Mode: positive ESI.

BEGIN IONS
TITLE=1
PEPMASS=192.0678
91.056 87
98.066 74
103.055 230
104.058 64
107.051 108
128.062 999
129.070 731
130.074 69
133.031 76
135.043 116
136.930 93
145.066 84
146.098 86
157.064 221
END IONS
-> Fragments with one fitting formula: 129.070 C10H9+, 103.055 C8H7+. tR 58 s.

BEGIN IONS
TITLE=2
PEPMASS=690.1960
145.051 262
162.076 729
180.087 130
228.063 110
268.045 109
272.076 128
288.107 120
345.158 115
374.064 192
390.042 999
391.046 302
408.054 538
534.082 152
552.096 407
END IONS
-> Fragments with one fitting formula: 145.051 C7H5N4+. tR 190 s.

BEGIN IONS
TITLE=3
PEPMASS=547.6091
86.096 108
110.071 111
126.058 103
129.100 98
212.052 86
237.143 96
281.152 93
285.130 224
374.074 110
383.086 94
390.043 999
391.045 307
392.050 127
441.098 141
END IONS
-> Fragments with one fitting formula: 110.071 C5H8N3+, 86.096 C5H12N+. tR 204 s.

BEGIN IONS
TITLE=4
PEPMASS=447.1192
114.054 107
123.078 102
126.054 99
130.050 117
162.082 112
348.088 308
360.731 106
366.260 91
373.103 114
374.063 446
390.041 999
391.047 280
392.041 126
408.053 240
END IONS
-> Fragments with one fitting formula: 130.050 C5H8NO3+. tR 212 s.

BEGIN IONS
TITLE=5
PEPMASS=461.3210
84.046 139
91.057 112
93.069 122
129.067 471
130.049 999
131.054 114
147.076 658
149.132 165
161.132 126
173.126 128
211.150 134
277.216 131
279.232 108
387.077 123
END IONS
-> Fragments with one fitting formula: 161.132 C12H17+, 149.132 C11H17+, 147.076 C5H11N2O3+, 130.049 C5H8NO3+. tR 246 s.

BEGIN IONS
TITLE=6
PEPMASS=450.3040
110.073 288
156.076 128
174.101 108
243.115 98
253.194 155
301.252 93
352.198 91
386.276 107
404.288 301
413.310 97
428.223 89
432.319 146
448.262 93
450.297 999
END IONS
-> Fragments with one fitting formula: 156.076 C6H10N3O2+. tR 251 s.

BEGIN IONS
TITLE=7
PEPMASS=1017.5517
86.096 121 C5H12N+
129.102 171 C6H13N2O+
136.075 219 C8H10NO+
171.113 166 C8H15N2O2+
186.125 117 C11H17NNa+
201.126 143 C14H17O+
218.107 119
355.262 999
356.274 143
373.273 659
374.278 170
608.165 128
966.032 153
1017.552 346 C52H86N2NaO12S2+ precursor
END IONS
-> Ion formula probably C52H86N2NaO12S2+. Another ion of the same compound would help confirm this. Confidence 0.63. tR 288 s.

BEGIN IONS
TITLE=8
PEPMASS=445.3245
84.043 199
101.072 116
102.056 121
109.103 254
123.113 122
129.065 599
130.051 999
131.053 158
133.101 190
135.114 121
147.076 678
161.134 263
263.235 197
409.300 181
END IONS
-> Fragments with one fitting formula: 147.076 C5H11N2O3+, 133.101 C10H13+, 129.065 C5H9N2O2+, 102.056 C4H8NO2+. tR 296 s.

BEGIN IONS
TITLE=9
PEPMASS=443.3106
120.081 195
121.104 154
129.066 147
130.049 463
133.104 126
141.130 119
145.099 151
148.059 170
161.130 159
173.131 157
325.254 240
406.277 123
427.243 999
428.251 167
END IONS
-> Fragments with one fitting formula: 130.049 C5H8NO3+, 129.066 C5H9N2O2+, 120.081 C8H10N+. Commonly read as 120.081 (phenylalanine immonium), though other structures fit. tR 306 s.

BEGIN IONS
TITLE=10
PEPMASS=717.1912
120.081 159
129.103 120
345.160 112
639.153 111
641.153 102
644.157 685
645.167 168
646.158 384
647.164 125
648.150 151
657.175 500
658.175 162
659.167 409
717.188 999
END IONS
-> Fragments with one fitting formula: 129.103 C6H13N2O+, 120.081 C8H10N+. Commonly read as 120.081 (phenylalanine immonium), though other structures fit. tR 322 s.

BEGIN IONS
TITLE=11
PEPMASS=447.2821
93.071 47
147.120 51
151.046 136
152.036 91
153.060 53
169.058 85 C5H10N2NaO3+
173.135 47
183.007 50
253.197 50
429.271 999 C23H38N2NaO4+ (H2O lost)
430.273 149
444.298 49
445.244 68
447.278 141 C23H40N2NaO5+ precursor
END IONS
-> Ion formula probably C23H40N2NaO5+. Confidence 0.56. tR 328 s.

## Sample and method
Organism or sample type: Mus musculus
Acquired on: impact
Material: caecum tissue
Method: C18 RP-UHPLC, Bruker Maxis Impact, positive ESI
Extract: methanol-water (1:1)
Health: healthy
Title: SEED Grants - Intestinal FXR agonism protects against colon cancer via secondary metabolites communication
